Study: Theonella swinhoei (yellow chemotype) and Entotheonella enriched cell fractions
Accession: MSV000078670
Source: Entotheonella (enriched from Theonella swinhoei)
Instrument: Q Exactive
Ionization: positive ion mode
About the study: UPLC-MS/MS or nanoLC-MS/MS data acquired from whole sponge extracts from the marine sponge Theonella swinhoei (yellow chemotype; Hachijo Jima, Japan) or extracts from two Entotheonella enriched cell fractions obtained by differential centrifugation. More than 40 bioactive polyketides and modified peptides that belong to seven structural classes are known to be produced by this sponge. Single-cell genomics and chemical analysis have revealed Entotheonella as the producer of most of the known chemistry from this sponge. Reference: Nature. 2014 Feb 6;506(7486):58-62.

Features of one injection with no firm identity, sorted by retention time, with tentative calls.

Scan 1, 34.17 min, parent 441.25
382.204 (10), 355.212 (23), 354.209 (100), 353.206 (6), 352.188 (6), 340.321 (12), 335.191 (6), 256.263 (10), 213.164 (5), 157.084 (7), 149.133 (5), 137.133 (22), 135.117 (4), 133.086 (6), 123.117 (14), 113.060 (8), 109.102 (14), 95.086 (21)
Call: Fragments with one fitting formula: 137.133 C10H17+, 123.117 C9H15+, 113.060 C6H9O2+, 109.102 C8H13+, 95.086 C7H11+.

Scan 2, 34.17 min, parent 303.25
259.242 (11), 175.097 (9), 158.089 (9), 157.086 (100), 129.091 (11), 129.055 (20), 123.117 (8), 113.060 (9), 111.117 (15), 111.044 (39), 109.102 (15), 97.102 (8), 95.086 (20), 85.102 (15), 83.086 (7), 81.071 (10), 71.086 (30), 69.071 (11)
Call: Fragments with one fitting formula: 97.102 C7H13+, 95.086 C7H11+, 85.102 C6H13+, 83.086 C6H11+, 81.071 C6H9+, 71.086 C5H11+, 69.071 C5H9+.

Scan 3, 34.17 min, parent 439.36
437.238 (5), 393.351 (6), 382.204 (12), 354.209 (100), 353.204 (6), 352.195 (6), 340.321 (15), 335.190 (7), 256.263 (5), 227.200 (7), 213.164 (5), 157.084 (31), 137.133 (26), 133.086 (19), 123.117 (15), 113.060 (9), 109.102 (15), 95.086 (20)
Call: Fragments with one fitting formula: 137.133 C10H17+, 123.117 C9H15+, 113.060 C6H9O2+, 109.102 C8H13+, 95.086 C7H11+.

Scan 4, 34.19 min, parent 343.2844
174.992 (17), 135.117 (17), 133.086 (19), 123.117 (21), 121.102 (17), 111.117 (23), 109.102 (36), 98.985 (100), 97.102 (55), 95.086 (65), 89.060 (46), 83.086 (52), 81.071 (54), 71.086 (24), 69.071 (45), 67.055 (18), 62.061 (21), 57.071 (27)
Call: Fragments with one fitting formula: 135.117 C10H15+, 123.117 C9H15+, 121.102 C9H13+, 111.117 C8H15+, 109.102 C8H13+, 97.102 C7H13+, 95.086 C7H11+, 89.060 C4H9O2+, 83.086 C6H11+, 81.071 C6H9+, 71.086 C5H11+, 69.071 C5H9+, 67.055 C5H7+, 62.061 C2H8NO+. Commonly read as 89.060 (polyethylene glycol unit), though other structures fit.

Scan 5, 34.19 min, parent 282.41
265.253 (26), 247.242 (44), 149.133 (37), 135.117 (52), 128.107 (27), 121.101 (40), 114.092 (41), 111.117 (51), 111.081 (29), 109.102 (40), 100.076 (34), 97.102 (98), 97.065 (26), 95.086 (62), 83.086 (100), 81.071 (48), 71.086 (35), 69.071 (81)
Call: Fragments with one fitting formula: 81.071 C6H9+, 71.086 C5H11+, 69.071 C5H9+.

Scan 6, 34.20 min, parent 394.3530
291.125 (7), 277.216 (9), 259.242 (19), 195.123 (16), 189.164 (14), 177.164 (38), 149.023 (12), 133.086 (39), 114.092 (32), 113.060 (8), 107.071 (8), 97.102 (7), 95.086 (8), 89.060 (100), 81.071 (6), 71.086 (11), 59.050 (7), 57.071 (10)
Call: Fragments with one fitting formula: 114.092 C6H12NO+, 113.060 C6H9O2+, 107.071 C4H11O3+, 97.102 C7H13+, 95.086 C7H11+, 89.060 C4H9O2+, 81.071 C6H9+, 71.086 C5H11+, 59.050 C3H7O+. Commonly read as 89.060 (polyethylene glycol unit), though other structures fit.

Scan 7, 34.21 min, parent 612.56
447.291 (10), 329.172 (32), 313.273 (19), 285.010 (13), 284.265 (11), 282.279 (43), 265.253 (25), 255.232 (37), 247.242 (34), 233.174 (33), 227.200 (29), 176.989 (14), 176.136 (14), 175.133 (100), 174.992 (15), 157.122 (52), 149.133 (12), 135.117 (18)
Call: Fragments with one fitting formula: 149.133 C11H17+, 135.117 C10H15+.

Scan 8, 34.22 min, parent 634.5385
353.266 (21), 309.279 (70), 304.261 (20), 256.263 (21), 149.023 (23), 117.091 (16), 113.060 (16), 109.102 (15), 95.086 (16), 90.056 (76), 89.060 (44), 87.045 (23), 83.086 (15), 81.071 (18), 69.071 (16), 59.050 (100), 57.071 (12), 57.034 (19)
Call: Fragments with one fitting formula: 117.091 C6H13O2+, 113.060 C6H9O2+, 109.102 C8H13+, 95.086 C7H11+, 90.056 C3H8NO2+, 89.060 C4H9O2+, 87.045 C4H7O2+, 83.086 C6H11+, 81.071 C6H9+, 69.071 C5H9+, 59.050 C3H7O+, 57.034 C3H5O+. Commonly read as 89.060 (polyethylene glycol unit), though other structures fit.

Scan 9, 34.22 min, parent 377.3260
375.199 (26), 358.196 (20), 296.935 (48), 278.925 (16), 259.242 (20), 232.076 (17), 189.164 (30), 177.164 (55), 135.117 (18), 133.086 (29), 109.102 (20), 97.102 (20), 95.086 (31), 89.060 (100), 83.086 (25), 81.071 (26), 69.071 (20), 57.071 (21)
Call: Fragments with one fitting formula: 135.117 C10H15+, 109.102 C8H13+, 97.102 C7H13+, 95.086 C7H11+, 89.060 C4H9O2+, 83.086 C6H11+, 81.071 C6H9+, 69.071 C5H9+. Commonly read as 89.060 (polyethylene glycol unit), though other structures fit.

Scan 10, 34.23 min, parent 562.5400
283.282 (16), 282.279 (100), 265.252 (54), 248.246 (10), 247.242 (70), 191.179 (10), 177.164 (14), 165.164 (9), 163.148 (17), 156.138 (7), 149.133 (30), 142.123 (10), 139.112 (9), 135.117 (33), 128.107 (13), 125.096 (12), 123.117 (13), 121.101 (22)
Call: Fragments with one fitting formula: 165.164 C12H21+, 149.133 C11H17+, 135.117 C10H15+, 128.107 C7H14NO+, 123.117 C9H15+, 121.101 C9H13+.

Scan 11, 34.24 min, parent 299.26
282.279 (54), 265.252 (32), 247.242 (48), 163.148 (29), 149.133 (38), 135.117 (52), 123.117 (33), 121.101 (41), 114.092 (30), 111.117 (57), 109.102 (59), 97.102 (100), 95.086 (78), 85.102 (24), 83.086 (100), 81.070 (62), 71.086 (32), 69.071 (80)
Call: Fragments with one fitting formula: 123.117 C9H15+, 111.117 C8H15+, 109.102 C8H13+, 97.102 C7H13+, 95.086 C7H11+, 85.102 C6H13+, 83.086 C6H11+, 81.070 C6H9+, 71.086 C5H11+, 69.071 C5H9+.

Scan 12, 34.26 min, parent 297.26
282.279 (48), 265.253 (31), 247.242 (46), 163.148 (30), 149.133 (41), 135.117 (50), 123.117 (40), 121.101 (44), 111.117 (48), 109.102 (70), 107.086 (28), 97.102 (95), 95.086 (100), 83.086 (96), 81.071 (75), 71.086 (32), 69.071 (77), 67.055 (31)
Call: Fragments with one fitting formula: 123.117 C9H15+, 111.117 C8H15+, 109.102 C8H13+, 107.086 C8H11+, 97.102 C7H13+, 95.086 C7H11+, 83.086 C6H11+, 81.071 C6H9+, 71.086 C5H11+, 69.071 C5H9+, 67.055 C5H7+.

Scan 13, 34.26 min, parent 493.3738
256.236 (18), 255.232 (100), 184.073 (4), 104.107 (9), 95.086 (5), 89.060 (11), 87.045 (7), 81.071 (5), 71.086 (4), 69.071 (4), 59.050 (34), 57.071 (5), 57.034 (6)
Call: Fragments with one fitting formula: 104.107 C5H14NO+, 95.086 C7H11+, 89.060 C4H9O2+, 87.045 C4H7O2+, 59.050 C3H7O+.

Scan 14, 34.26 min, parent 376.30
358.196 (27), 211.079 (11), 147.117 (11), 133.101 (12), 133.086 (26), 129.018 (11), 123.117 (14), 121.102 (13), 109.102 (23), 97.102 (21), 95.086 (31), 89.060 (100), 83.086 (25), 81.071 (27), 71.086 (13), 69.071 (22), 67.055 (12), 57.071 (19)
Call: Fragments with one fitting formula: 147.117 C11H15+, 123.117 C9H15+, 121.102 C9H13+, 109.102 C8H13+, 97.102 C7H13+, 95.086 C7H11+, 89.060 C4H9O2+, 83.086 C6H11+, 81.071 C6H9+, 71.086 C5H11+, 69.071 C5H9+, 67.055 C5H7+. Commonly read as 89.060 (polyethylene glycol unit), though other structures fit.

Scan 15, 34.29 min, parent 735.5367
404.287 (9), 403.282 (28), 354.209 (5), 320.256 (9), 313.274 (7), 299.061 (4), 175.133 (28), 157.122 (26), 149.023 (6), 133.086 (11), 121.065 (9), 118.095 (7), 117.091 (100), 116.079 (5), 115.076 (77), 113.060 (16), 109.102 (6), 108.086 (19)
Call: Fragments with one fitting formula: 117.091 C6H13O2+, 115.076 C6H11O2+, 113.060 C6H9O2+, 109.102 C8H13+.

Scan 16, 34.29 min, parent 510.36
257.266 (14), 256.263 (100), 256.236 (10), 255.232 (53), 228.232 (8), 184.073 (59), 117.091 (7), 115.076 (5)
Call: Fragments with one fitting formula: 117.091 C6H13O2+, 115.076 C6H11O2+.

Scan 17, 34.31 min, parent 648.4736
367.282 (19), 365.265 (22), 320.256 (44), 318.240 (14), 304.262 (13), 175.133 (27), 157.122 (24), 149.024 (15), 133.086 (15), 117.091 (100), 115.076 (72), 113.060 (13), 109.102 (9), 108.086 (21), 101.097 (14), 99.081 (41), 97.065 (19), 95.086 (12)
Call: Fragments with one fitting formula: 117.091 C6H13O2+, 115.076 C6H11O2+, 113.060 C6H9O2+, 109.102 C8H13+, 101.097 C6H13O+, 99.081 C6H11O+, 97.065 C6H9O+, 95.086 C7H11+.

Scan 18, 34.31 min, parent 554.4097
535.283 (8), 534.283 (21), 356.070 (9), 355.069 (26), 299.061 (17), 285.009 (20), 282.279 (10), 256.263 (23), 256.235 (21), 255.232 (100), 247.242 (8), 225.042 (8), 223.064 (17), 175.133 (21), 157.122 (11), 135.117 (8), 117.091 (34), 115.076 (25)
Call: Fragments with one fitting formula: 135.117 C10H15+, 117.091 C6H13O2+, 115.076 C6H11O2+.

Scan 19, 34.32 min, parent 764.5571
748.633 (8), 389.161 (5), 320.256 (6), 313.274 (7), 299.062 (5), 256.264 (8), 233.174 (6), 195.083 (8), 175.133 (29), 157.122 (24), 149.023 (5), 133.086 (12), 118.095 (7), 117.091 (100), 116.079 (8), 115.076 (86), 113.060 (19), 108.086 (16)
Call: Fragments with one fitting formula: 117.091 C6H13O2+, 115.076 C6H11O2+, 113.060 C6H9O2+.

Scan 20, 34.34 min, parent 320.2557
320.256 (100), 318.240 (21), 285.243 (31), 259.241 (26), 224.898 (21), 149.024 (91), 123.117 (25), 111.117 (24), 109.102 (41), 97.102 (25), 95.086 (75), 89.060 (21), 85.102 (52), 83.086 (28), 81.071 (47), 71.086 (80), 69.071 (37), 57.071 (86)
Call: Fragments with one fitting formula: 123.117 C9H15+, 111.117 C8H15+, 109.102 C8H13+, 97.102 C7H13+, 95.086 C7H11+, 89.060 C4H9O2+, 85.102 C6H13+, 83.086 C6H11+, 81.071 C6H9+, 71.086 C5H11+, 69.071 C5H9+. Commonly read as 89.060 (polyethylene glycol unit), though other structures fit.

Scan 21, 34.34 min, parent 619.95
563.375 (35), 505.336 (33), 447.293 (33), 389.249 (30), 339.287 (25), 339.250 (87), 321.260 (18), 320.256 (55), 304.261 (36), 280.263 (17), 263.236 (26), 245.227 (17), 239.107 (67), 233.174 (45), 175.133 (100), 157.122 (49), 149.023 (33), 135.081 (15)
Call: Fragments with one fitting formula: 135.081 C9H11O+.

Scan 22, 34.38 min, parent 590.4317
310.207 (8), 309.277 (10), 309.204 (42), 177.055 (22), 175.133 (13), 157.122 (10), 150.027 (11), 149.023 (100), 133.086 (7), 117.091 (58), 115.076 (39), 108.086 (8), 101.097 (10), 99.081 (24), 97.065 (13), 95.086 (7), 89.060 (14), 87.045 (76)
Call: Fragments with one fitting formula: 117.091 C6H13O2+, 115.076 C6H11O2+, 101.097 C6H13O+, 99.081 C6H11O+, 97.065 C6H9O+, 95.086 C7H11+, 89.060 C4H9O2+, 87.045 C4H7O2+.

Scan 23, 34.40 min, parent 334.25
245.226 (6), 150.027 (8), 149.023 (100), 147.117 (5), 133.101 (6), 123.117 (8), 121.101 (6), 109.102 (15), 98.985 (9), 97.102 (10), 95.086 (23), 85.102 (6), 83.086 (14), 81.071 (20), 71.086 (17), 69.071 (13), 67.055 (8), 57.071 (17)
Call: Fragments with one fitting formula: 147.117 C11H15+, 123.117 C9H15+, 121.101 C9H13+, 109.102 C8H13+, 97.102 C7H13+, 95.086 C7H11+, 85.102 C6H13+, 83.086 C6H11+, 81.071 C6H9+, 71.086 C5H11+, 69.071 C5H9+, 67.055 C5H7+.

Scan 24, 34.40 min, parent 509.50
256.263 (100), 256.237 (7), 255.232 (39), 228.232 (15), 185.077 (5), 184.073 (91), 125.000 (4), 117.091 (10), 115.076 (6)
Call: Fragments with one fitting formula: 117.091 C6H13O2+, 115.076 C6H11O2+.

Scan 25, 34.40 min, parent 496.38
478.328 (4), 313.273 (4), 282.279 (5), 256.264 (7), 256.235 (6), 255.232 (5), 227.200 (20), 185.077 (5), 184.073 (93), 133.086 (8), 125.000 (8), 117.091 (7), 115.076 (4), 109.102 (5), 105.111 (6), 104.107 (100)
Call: Fragments with one fitting formula: 117.091 C6H13O2+, 104.107 C5H14NO+. Commonly read as 104.107 (choline), though other structures fit.
